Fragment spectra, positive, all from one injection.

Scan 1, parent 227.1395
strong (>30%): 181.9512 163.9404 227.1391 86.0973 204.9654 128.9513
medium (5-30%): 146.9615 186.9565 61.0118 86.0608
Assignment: Small ions: 86.0973 C5H12N+, 86.0608 C4H8NO+. Possible markers: 86.0973 (leucine or isoleucine immonium). Retention time: 0.9 min.

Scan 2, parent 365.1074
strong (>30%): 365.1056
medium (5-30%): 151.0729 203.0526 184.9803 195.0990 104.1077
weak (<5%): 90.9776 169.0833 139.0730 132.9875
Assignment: Small ions: 104.1077 C5H14NO+. Possible markers: 104.1077 (choline). Retention time: 1.4 min.

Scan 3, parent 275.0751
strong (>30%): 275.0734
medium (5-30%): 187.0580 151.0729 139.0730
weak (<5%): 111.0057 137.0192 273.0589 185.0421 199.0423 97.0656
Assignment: Small ions: 97.0656 C6H9O+. Retention time: 1.4 min.

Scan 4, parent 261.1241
strong (>30%): 120.0813 [C8H10N+ (C6H7NO3 lost)] 261.1238 [C14H17N2O3+ (precursor)] 86.0609 [C4H8NO+ (C10H9NO2 lost)]
medium (5-30%): 218.9429 114.0552 [C5H8NO2+ (C9H9NO lost)] 215.1183 [C13H15N2O+ (CH2O2 lost)] 233.1280 121.0847 193.9933 149.0233 [C8H5O3+ (C6H12N2 lost)]
Assignment: Tentatively cyclo(Phe-4-Hyp), O=C1C(Cc2ccccc2)N=C(O)C2CC(O)CN12 or a related isomer (C14H16N2O3, [M+H]+). Class: Carboxylic acids and derivatives. Retention time: 0.9 min.
Possible structures for C14H16N2O3 [M+H]+ (probability): cyclo(Phe-4-Hyp), O=C1C(Cc2ccccc2)N=C(O)C2CC(O)CN12: 17%; cyclo(-L-Phe-D-6-Hyp), O=C1C(Cc2ccccc2)N=C(O)C2(O)CCCN12: 7%; not listed: 76%

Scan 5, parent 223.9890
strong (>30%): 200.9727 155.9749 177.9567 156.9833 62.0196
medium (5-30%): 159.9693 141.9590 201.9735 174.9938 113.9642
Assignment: Likely inorganic or metal-containing ion. Retention time: 0.9 min.

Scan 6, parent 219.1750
strong (>30%): 219.1745 [C15H23O+ (precursor)]
medium (5-30%): 205.1590 [C14H21O+ (CH2 lost)]
weak (<5%): 203.1438 [C14H19O+ (CH4 lost)] 194.9438 121.0289 206.1623 134.9566 178.9464 204.9641 150.9507
Assignment: Tentative composition C15H23O+. Retention time: 1.1 min.

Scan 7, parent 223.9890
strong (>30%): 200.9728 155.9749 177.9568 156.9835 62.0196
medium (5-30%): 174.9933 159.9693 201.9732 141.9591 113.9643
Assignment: Likely inorganic or metal-containing ion. Retention time: 0.6 min.

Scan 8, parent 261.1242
strong (>30%): 120.0812 [C8H10N+ (C6H7NO3 lost)] 261.1238 [C14H17N2O3+ (precursor)]
medium (5-30%): 86.0608 [C4H8NO+ (C10H9NO2 lost)] 114.0553 [C5H8NO2+ (C9H9NO lost)] 121.0849 136.0757 [C8H10NO+ (C6H7NO2 lost)] 193.9933 215.1183 [C13H15N2O+ (CH2O2 lost)] 218.9431 73.0656 [C4H9O+ (C10H8N2O2 lost)]
Assignment: Tentatively cyclo(Phe-4-Hyp), O=C1C(Cc2ccccc2)N=C(O)C2CC(O)CN12 or a related isomer (C14H16N2O3, [M+H]+). Retention time: 0.4 min.
Possible structures for C14H16N2O3 [M+H]+ (probability): cyclo(Phe-4-Hyp), O=C1C(Cc2ccccc2)N=C(O)C2CC(O)CN12: 17%; cyclo(-L-Phe-D-6-Hyp), O=C1C(Cc2ccccc2)N=C(O)C2(O)CCCN12: 7%; not listed: 76%

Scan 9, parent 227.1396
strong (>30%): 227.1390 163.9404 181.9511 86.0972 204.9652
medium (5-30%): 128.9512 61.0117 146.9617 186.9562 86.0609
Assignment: Small ions: 86.0972 C5H12N+, 86.0609 C4H8NO+. Possible markers: 86.0972 (leucine or isoleucine immonium). Retention time: 0.7 min.

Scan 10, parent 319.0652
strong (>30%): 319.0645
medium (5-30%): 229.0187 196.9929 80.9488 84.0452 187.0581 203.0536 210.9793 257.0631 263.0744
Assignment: Small ions: 84.0452 C4H6NO+. Possible markers: 84.0452 (glutamate or glutamine fragment). Retention time: 1.4 min.

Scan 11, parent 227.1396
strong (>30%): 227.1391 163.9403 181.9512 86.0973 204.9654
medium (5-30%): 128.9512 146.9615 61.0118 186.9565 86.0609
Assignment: Small ions: 86.0973 C5H12N+, 86.0609 C4H8NO+. Possible markers: 86.0973 (leucine or isoleucine immonium). Retention time: 0.6 min.

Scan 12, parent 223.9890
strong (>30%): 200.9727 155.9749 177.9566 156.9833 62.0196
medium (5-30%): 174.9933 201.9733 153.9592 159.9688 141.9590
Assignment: Likely inorganic or metal-containing ion. Retention time: 0.2 min.

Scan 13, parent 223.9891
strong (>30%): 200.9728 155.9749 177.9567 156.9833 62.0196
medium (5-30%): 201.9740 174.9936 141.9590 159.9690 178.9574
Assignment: Likely inorganic or metal-containing ion. Retention time: 0.4 min.

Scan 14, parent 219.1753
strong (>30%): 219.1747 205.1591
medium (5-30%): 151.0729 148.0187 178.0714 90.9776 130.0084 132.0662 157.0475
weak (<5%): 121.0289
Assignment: Tentative composition C15H23O+. Retention time: 1.4 min.

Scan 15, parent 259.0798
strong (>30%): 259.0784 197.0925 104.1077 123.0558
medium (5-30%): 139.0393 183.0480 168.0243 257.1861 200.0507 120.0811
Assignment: Small ions: 139.0393 C7H7O3+, 123.0558 C6H7N2O+. Retention time: 1.5 min.

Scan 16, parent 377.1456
strong (>30%): 360.1191 [C17H18N3O6+ (NH3 lost)]
medium (5-30%): 361.0741 361.1223 316.0816 375.0883 334.1400 [C16H20N3O5+ (HNCO lost)] 229.0975 [C13H13N2O2+ (C4H8N2O4 lost)] 151.0728 300.0978 [C15H14N3O4+ (C2H7NO2 lost)] 227.0526
Assignment: Ion formula C17H21N4O6+; adduct and structure open. This scan alone may not settle the call. Retention time: 1.5 min.

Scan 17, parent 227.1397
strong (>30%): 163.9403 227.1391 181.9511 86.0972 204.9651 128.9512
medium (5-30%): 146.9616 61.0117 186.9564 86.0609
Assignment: Small ions: 86.0972 C5H12N+, 86.0609 C4H8NO+. Possible markers: 86.0972 (leucine or isoleucine immonium). Retention time: 0.4 min.

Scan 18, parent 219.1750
strong (>30%): 219.1746 [C15H23O+ (precursor)]
medium (5-30%): 205.1591 [C14H21O+ (CH2 lost)] 203.1434 [C14H19O+ (CH4 lost)]
weak (<5%): 194.9437 121.0289 206.1623 134.9565 178.9461 196.9569 150.9514
Assignment: Tentative composition C15H23O+. Retention time: 0.2 min.

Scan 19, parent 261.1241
strong (>30%): 120.0812 [C8H10N+ (C6H7NO3 lost)] 261.1237 [C14H17N2O3+ (precursor)]
medium (5-30%): 86.0608 [C4H8NO+ (C10H9NO2 lost)] 218.9422 114.0554 [C5H8NO2+ (C9H9NO lost)] 193.9929 215.1182 [C13H15N2O+ (CH2O2 lost)] 121.0845 73.0657 [C4H9O+ (C10H8N2O2 lost)] 233.1285 [C13H17N2O2+ (CO lost)]
Assignment: Tentatively cyclo(Phe-4-Hyp), O=C1C(Cc2ccccc2)N=C(O)C2CC(O)CN12 or a related isomer (C14H16N2O3, [M+H]+). Class: Carboxylic acids and derivatives. Retention time: 1.2 min.
Possible structures for C14H16N2O3 [M+H]+ (probability): cyclo(Phe-4-Hyp), O=C1C(Cc2ccccc2)N=C(O)C2CC(O)CN12: 17%; cyclo(-L-Phe-D-6-Hyp), O=C1C(Cc2ccccc2)N=C(O)C2(O)CCCN12: 7%; not listed: 76%

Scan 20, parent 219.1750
strong (>30%): 219.1746 [C15H23O+ (precursor)]
medium (5-30%): 205.1591 [C14H21O+ (CH2 lost)]
weak (<5%): 203.1436 [C14H19O+ (CH4 lost)] 206.1623 194.9437 121.0288 101.0604 150.9513 134.9565 196.9572
Assignment: Tentative composition C15H23O+. Retention time: 0.5 min.

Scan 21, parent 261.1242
strong (>30%): 120.0813 [C8H10N+ (C6H7NO3 lost)] 261.1238 [C14H17N2O3+ (precursor)] 86.0608 [C4H8NO+ (C10H9NO2 lost)]
medium (5-30%): 121.0844 193.9696 233.1282 [C13H17N2O2+ (CO lost)] 193.9933 192.9621 237.9075 215.1183 [C13H15N2O+ (CH2O2 lost)]
Assignment: Tentatively cyclo(Phe-4-Hyp), O=C1C(Cc2ccccc2)N=C(O)C2CC(O)CN12 or a related isomer (C14H16N2O3, [M+H]+). Class: Carboxylic acids and derivatives. Retention time: 0.0 min.
Possible structures for C14H16N2O3 [M+H]+ (probability): cyclo(Phe-4-Hyp), O=C1C(Cc2ccccc2)N=C(O)C2CC(O)CN12: 17%; cyclo(-L-Phe-D-6-Hyp), O=C1C(Cc2ccccc2)N=C(O)C2(O)CCCN12: 7%; not listed: 76%

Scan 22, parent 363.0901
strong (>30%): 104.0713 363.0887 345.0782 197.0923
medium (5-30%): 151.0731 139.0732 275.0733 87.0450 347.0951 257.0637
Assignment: Small ions: 104.0713 C4H10NO2+, 87.0450 C4H7O2+. Retention time: 1.5 min.

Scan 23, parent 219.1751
strong (>30%): 219.1746 [C15H23O+ (precursor)] 205.1591 [C14H21O+ (CH2 lost)]
weak (<5%): 203.1435 [C14H19O+ (CH4 lost)] 121.0289 194.9438 206.1626 196.9570 101.0604 172.9537 134.9567
Assignment: Tentative composition C15H23O+. Retention time: 0.9 min.

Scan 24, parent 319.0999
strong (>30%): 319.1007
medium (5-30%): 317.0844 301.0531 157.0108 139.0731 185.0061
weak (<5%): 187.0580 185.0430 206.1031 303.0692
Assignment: Mass differences fit C5H8O4 to 187.0580. Retention time: 1.5 min.

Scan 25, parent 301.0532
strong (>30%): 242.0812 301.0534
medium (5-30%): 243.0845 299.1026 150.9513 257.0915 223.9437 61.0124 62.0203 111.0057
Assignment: Likely metal adduct ion. Retention time: 1.6 min.

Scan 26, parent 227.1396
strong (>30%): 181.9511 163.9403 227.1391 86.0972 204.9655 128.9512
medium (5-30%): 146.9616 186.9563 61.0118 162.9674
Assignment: Small ions: 86.0972 C5H12N+. Possible markers: 86.0972 (leucine or isoleucine immonium). Retention time: 0.0 min.

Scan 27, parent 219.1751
strong (>30%): 219.1746 [C15H23O+ (precursor)]
medium (5-30%): 205.1591 [C14H21O+ (CH2 lost)]
weak (<5%): 203.1436 [C14H19O+ (CH4 lost)] 121.0289 194.9442 206.1624 150.9513 134.9568 196.9573 172.9537
Assignment: Tentative composition C15H23O+. Retention time: 0.4 min.

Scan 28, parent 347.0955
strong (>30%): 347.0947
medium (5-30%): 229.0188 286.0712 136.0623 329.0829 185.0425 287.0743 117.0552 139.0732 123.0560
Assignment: Tentative composition C12H20NaO10+. This scan alone may not settle the call. Retention time: 1.5 min.

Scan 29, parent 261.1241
strong (>30%): 120.0812 [C8H10N+ (C6H7NO3 lost)] 261.1238 [C14H17N2O3+ (precursor)] 86.0609 [C4H8NO+ (C10H9NO2 lost)]
medium (5-30%): 114.0555 [C5H8NO2+ (C9H9NO lost)] 218.9424 73.0658 [C4H9O+ (C10H8N2O2 lost)] 215.1176 233.1278 193.9927 136.0760 [C8H10NO+ (C6H7NO2 lost)]
Assignment: Tentatively cyclo(Phe-4-Hyp), O=C1C(Cc2ccccc2)N=C(O)C2CC(O)CN12 or a related isomer (C14H16N2O3, [M+H]+). Retention time: 0.7 min.
Possible structures for C14H16N2O3 [M+H]+ (probability): cyclo(Phe-4-Hyp), O=C1C(Cc2ccccc2)N=C(O)C2CC(O)CN12: 18%; cyclo(-L-Phe-D-6-Hyp), O=C1C(Cc2ccccc2)N=C(O)C2(O)CCCN12: 7%; not listed: 75%

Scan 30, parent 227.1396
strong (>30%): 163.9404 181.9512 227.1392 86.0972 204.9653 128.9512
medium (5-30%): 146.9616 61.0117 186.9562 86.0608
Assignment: Small ions: 86.0972 C5H12N+, 86.0608 C4H8NO+. Possible markers: 86.0972 (leucine or isoleucine immonium). Retention time: 1.3 min.

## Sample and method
Source: Fusarium fujikuroi
Acquired on: Q Exactive
This injection: material: culture extract; treatment: conditioned medium of R. solanacearum GMI1000 (ralsolamycin producer); medium: high-nitrogen ICI medium (60 mM NH4NO3)
Data set: Fusarium
Keywords: Co-Culture 10% ICI 100% ICI
